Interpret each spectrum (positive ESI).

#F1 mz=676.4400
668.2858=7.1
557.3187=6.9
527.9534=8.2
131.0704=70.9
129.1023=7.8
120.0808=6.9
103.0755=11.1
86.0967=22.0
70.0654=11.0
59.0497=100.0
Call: Low-mass fragments fit 131.0704 C6H11O3+, 129.1023 C6H13N2O+, 120.0808 C8H10N+, 103.0755 C5H11O2+, 86.0967 C5H12N+, 70.0654 C4H8N+, 59.0497 C3H7O+. Commonly read as 86.0967 (leucine or isoleucine immonium), though other structures fit. Candidate ion formulas, none certain: C38H62NO9+ (score 0.24, explains 70%). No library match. Retention time: 268 s.

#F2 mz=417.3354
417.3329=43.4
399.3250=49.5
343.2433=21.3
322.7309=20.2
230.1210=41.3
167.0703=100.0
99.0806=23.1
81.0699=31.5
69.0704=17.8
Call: Tentative composition C27H45O3+. Confidence 0.88. Retention time: 271 s.
Fragment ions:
- 69.0704 C5H9+
- 81.0699 C6H9+
- 99.0806 C6H11O+
- 167.0703 C9H11O3+
- 399.3250 C27H43O2+
- 417.3329 C27H45O3+ (precursor)
Structure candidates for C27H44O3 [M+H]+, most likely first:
- CC(C)CC(O)C(O)C(C)C1CCC2C3CC(=O)C4CC=CCC4(C)C3CCC12C: 9%
- DHCEO, CC(C)CCCC(C)C1CCC2C3=CC(=O)C4(O)CC(O)CCC4(C)C3CCC21C: 6%
- CC(C)CC(O)C(O)C(C)C1CCC2C3CC(=O)C45CC4CCC5(C)C3CCC12C: 4%
- not listed: 81%

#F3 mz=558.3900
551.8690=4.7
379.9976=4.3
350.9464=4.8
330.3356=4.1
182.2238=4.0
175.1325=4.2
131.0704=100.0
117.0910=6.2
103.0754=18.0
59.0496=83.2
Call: Low-mass fragments fit 131.0704 C6H11O3+, 117.0910 C6H13O2+, 103.0754 C5H11O2+, 59.0496 C3H7O+. Candidate ion formulas, none certain: C32H52N3O5+ (score 0.42, explains 74%). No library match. Retention time: 276 s.

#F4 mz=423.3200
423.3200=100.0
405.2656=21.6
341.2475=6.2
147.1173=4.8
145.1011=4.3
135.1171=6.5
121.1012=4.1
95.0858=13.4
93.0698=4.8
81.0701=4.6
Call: C22H44N2NaO4+; most likely C22H44N2O4 as [M+Na]+. No structure assigned. This ion alone may not settle the call. Confidence 0.82. Retention time: 283 s.
Fragment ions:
- 81.0701 C6H9+
- 93.0698 C7H9+
- 95.0858 C7H11+
- 121.1012 C9H13+
- 135.1171 C10H15+
- 145.1011 C11H13+
- 147.1173 C11H15+
- 423.3200 C22H44N2NaO4+ (precursor)

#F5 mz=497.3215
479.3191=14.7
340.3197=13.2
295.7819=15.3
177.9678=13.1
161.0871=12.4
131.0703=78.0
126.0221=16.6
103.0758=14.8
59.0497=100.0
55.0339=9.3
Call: Low-mass fragments fit 131.0703 C6H11O3+, 103.0758 C5H11O2+, 59.0497 C3H7O+. Candidate ion formulas, none certain: C26H45N2O7+ (score 0.15, explains 55%). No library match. Retention time: 295 s.

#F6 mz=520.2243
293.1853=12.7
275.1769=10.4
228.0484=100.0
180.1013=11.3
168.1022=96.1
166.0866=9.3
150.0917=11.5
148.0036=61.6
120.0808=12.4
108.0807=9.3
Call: Low-mass fragments fit 150.0917 C9H12NO+, 120.0808 C8H10N+, 108.0807 C7H10N+. No confident formula. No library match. Retention time: 296 s.

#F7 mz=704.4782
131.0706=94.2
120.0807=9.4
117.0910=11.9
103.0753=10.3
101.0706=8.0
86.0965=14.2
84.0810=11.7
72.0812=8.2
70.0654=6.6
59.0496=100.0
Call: Candidate ion formulas, none certain: C33H70NO14+ (score 0.57, explains 81%). If C33H70NO14+: peaks explained: 131.0706 C6H11O3+, 117.0910 C6H13O2+, 103.0753 C5H11O2+, 59.0496 C3H7O+. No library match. Retention time: 297 s.

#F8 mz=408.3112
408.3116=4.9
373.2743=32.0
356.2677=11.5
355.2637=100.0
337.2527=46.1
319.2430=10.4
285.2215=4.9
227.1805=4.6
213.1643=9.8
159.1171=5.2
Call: Tentatively 7alpha-hydroxy-3-oxo-5beta-cholan-24-oate, CC(CCC(=O)O)C1CCC2C3C(O)CC4CC(=O)CCC4(C)C3CCC12C or a related isomer (C24H38O4, [M+NH4]+). Confidence 0.68. Retention time: 338 s.
Fragment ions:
- 159.1171 C12H15+
- 213.1643 C16H21+
- 319.2430 C24H31+
- 337.2527 C24H33O+
- 355.2637 C24H35O2+
- 373.2743 C24H37O3+
- 408.3116 C24H42NO4+ (precursor)
Structure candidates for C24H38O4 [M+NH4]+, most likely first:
- Apocholic acid, CC(CCC(=O)O)C1CCC2=C3CCC4CC(O)CCC4(C)C3CC(O)C21C: 30%
- 7alpha-hydroxy-3-oxo-5beta-cholan-24-oate, CC(CCC(=O)O)C1CCC2C3C(O)CC4CC(=O)CCC4(C)C3CCC12C: 12%
- not listed: 58%

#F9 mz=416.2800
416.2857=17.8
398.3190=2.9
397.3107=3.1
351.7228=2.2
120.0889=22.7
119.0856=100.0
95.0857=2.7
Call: Tentative composition C25H38NO4+. Confidence 0.50. Retention time: 343 s.
Fragment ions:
- 119.0856 C9H11+

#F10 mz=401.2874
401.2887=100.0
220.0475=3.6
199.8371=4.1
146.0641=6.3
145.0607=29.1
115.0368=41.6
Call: Low-mass fragments fit 145.0607 C5H9N2O3+. Candidate ion formulas, none certain: C18H37N6O4+ (score 0.13, explains 75%). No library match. Retention time: 354 s.

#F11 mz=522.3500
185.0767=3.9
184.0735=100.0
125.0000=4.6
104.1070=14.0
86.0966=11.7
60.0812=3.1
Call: Low-mass fragments fit 104.1070 C5H14NO+, 86.0966 C5H12N+. No confident formula. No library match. Retention time: 369 s.

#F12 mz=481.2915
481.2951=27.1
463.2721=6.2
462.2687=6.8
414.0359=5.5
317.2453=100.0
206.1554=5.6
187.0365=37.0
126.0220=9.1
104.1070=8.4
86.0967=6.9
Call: Low-mass fragments fit 104.1070 C5H14NO+, 86.0967 C5H12N+. No confident formula. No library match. Retention time: 406 s.

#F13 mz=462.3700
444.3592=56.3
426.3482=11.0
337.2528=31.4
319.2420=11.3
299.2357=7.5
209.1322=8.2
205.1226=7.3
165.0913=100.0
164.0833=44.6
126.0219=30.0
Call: Losses from the precursor: H2O to 444.3592, 2 H2O to 426.3482. Candidate ion formulas, none certain: C25H53NO4P+ (score 0.56, explains 57%); C27H48N3O3+ (score 0.42, explains 85%). The first would be C25H52NO4P as [M+H]+. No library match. Retention time: 459 s.

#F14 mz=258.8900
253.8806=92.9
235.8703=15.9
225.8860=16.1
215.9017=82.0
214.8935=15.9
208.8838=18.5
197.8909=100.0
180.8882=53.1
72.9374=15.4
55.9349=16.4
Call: Likely inorganic or metal-containing ion. Confidence 0.80. Retention time: 727 s.

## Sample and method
Source: Mus musculus
Instrument: Q Exactive
Method: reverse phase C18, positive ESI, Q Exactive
Extract: methanol-water (1:1)
Project: ABX 3D Mouse Plates 1-16
